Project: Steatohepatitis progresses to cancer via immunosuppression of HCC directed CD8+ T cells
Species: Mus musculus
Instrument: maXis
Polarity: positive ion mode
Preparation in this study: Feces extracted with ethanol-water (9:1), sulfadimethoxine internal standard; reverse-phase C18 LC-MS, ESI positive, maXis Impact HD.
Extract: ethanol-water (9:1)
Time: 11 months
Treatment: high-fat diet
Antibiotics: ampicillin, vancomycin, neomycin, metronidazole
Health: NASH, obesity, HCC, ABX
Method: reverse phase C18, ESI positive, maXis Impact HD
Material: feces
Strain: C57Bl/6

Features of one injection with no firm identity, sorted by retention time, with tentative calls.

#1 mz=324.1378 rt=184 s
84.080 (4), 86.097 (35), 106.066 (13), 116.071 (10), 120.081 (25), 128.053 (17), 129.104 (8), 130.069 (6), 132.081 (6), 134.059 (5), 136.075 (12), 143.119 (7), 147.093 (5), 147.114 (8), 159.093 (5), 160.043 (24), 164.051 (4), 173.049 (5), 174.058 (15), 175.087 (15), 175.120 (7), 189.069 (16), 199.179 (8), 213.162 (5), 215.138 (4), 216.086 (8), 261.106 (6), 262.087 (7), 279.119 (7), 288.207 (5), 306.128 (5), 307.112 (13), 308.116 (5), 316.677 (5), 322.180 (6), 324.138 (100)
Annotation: Precursor loses NH3 to 307.112, H2O to 306.128, CH3NO to 279.119. Best ion formula, uncertain: C15H22N3O3S+. Likely class: Carboxylic acids and derivatives. Possibly formed in the source.

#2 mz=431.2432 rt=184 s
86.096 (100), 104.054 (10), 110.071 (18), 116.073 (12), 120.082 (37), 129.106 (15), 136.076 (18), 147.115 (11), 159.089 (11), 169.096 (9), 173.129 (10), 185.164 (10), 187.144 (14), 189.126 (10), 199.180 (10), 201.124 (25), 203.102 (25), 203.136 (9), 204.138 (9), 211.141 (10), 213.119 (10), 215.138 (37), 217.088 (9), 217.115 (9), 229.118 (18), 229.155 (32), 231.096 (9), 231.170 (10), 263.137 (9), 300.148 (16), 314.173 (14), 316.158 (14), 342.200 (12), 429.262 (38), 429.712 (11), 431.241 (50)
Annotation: Small ions: 120.082 C8H10N+, 86.096 C5H12N+. Possible markers: 120.082 (phenylalanine immonium), 86.096 (leucine or isoleucine immonium).

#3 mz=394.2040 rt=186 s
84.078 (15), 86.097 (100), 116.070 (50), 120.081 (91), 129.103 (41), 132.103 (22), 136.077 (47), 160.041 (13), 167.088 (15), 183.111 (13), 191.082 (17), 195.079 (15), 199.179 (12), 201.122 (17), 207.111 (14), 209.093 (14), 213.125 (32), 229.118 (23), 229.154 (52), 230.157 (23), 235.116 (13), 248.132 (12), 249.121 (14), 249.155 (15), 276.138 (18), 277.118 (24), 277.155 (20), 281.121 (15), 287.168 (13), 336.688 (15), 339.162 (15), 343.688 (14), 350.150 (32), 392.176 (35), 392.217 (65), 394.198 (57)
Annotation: Small ions: 116.070 C5H10NO2+, 86.097 C5H12N+. Possible markers: 86.097 (leucine or isoleucine immonium).

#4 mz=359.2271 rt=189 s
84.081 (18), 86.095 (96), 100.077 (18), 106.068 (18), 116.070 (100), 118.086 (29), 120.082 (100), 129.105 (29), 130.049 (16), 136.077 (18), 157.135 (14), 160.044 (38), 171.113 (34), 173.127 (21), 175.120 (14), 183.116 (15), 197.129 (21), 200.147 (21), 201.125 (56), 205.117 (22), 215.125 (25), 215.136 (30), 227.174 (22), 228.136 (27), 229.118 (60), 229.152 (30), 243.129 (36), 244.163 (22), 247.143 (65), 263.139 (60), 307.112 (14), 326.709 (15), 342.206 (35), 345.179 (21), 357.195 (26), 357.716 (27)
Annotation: Best ion formula, uncertain: C16H31N4O5+. This spectrum alone may not be enough to confirm it.

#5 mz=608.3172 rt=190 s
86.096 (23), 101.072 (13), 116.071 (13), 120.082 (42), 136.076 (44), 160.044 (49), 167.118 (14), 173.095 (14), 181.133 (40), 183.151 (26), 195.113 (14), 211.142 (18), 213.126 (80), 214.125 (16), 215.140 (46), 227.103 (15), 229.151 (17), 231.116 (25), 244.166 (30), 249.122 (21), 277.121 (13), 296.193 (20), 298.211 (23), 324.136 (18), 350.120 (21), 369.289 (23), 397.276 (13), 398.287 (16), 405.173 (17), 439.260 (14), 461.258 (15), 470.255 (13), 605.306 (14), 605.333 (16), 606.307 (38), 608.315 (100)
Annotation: Small ions: 120.082 C8H10N+, 116.071 C5H10NO2+, 101.072 C4H9N2O+, 86.096 C5H12N+. Possible markers: 120.082 (phenylalanine immonium), 86.096 (leucine or isoleucine immonium).

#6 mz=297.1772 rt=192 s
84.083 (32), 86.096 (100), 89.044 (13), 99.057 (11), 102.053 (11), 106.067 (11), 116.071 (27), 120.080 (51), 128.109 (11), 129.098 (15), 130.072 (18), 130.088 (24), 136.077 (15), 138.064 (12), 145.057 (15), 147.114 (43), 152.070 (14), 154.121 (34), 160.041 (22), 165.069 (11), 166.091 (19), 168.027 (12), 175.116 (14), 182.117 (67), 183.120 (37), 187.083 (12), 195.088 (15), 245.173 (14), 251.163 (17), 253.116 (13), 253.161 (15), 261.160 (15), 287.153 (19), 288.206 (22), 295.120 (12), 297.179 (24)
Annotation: Small ions: 128.109 C7H14NO+, 116.071 C5H10NO2+, 86.096 C5H12N+. Possible markers: 86.096 (leucine or isoleucine immonium).

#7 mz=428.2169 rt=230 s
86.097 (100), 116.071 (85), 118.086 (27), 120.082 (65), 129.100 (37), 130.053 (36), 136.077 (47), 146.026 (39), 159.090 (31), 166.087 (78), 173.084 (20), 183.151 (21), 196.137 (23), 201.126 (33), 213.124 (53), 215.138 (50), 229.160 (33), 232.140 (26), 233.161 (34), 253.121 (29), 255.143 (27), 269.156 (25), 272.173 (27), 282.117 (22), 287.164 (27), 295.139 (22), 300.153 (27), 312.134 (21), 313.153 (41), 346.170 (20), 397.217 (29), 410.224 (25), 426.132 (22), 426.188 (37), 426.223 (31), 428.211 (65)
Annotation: Small ions: 118.086 C5H12NO2+, 116.071 C5H10NO2+, 86.097 C5H12N+. Possible markers: 86.097 (leucine or isoleucine immonium). Candidate ion formulas, none certain: C23H30N3O5+ (82% of fragment height).

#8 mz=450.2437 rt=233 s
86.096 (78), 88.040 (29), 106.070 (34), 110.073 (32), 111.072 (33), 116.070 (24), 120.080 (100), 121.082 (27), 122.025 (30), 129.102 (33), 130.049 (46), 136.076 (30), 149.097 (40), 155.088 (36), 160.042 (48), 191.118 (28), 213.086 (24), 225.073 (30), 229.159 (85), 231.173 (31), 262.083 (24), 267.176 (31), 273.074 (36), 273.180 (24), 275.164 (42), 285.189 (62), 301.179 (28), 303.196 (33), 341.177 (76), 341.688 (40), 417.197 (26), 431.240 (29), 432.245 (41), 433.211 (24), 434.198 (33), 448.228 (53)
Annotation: Small ions: 116.070 C5H10NO2+, 88.040 C3H6NO2+, 86.096 C5H12N+. Possible markers: 86.096 (leucine or isoleucine immonium).

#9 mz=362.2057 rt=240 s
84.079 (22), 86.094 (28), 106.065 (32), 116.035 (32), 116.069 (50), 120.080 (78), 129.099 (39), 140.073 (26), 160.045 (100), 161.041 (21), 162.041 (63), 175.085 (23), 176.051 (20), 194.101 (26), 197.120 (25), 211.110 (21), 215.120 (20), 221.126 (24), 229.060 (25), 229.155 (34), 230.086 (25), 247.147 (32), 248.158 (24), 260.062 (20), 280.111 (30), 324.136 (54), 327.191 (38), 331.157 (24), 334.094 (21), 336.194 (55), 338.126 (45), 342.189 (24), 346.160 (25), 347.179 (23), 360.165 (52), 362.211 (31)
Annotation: Small ions: 140.073 C7H10NO2+, 116.069 C5H10NO2+, 84.079 C5H10N+. Possible markers: 84.079 (lysine or pipecolate immonium).

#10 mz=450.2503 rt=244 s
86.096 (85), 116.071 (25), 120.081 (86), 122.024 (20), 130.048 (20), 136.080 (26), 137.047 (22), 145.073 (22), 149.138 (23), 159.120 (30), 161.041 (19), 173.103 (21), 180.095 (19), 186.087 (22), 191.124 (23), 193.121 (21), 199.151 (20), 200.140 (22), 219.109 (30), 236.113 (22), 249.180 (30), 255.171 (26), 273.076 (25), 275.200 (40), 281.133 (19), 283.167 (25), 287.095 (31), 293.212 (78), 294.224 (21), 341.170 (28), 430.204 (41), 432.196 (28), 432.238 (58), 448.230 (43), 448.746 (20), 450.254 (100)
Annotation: Precursor loses H2O to 432.238. Small ions: 116.071 C5H10NO2+, 86.096 C5H12N+. Possible markers: 86.096 (leucine or isoleucine immonium).

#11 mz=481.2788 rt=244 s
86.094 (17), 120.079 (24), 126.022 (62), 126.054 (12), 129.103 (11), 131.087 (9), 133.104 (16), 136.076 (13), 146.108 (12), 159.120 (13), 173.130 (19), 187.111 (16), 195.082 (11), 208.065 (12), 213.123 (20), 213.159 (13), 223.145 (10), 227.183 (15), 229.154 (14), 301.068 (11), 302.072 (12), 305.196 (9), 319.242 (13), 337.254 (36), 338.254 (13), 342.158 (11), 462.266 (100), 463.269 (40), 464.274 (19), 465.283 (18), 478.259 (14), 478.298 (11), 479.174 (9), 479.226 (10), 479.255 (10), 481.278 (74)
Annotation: Candidate ion formulas, none certain: C25H38N4NaO4+ (87% of fragment height).

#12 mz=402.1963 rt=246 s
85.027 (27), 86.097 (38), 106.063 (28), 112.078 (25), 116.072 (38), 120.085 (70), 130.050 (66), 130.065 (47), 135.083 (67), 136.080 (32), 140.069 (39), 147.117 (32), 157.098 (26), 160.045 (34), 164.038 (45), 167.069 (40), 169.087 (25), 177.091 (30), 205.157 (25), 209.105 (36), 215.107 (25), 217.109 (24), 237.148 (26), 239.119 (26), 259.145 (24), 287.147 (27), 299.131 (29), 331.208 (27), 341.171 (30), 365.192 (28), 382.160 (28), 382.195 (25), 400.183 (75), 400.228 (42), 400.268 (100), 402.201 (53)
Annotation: Small ions: 116.072 C5H10NO2+, 86.097 C5H12N+. Possible markers: 86.097 (leucine or isoleucine immonium).

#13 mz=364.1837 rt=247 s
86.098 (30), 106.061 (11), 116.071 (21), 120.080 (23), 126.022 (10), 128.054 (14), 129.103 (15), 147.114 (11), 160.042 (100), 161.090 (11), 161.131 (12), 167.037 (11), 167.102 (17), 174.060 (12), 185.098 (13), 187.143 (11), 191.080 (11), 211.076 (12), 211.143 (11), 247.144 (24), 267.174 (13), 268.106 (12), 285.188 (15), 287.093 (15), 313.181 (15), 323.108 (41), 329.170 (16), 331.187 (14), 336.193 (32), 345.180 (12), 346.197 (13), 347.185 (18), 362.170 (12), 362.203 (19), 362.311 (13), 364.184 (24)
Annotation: Small ions: 116.071 C5H10NO2+, 86.098 C5H12N+. Possible markers: 86.098 (leucine or isoleucine immonium).

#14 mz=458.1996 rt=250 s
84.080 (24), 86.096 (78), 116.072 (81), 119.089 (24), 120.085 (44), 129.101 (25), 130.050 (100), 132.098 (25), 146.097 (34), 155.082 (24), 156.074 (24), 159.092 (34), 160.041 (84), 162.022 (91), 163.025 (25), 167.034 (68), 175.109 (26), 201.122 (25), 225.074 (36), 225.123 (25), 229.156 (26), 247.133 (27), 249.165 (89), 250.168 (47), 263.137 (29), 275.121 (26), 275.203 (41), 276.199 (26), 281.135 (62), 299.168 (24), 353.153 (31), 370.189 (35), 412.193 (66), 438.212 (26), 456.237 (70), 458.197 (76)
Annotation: Precursor loses CH2O2 to 412.193. Small ions: 116.072 C5H10NO2+, 86.096 C5H12N+, 84.080 C5H10N+. Possible markers: 86.096 (leucine or isoleucine immonium), 84.080 (lysine or pipecolate immonium).

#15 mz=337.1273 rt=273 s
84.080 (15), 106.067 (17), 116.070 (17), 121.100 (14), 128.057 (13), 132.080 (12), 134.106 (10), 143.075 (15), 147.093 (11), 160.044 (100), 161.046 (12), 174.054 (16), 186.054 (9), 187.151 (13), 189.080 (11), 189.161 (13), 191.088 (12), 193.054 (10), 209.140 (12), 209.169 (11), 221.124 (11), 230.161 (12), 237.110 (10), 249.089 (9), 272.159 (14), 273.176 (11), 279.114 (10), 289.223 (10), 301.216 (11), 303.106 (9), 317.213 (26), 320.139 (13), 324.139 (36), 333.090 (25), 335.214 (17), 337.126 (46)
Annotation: Small ions: 116.070 C5H10NO2+, 84.080 C5H10N+. Possible markers: 84.080 (lysine or pipecolate immonium).

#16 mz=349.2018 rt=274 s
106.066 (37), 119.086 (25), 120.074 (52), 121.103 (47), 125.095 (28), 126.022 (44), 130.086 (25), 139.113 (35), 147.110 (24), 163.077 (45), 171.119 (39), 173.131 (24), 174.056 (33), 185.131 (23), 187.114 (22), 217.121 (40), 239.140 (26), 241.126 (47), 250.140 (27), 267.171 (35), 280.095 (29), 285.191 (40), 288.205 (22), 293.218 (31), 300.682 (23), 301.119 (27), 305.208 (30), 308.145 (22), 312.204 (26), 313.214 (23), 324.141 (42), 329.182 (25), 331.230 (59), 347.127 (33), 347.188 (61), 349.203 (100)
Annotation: Assigned ions: 163.077 C10H11O2+, 121.103 C9H13+. Best ion formula, uncertain: C20H29O5+. Some main peaks are unassigned, so the spectrum may be mixed.
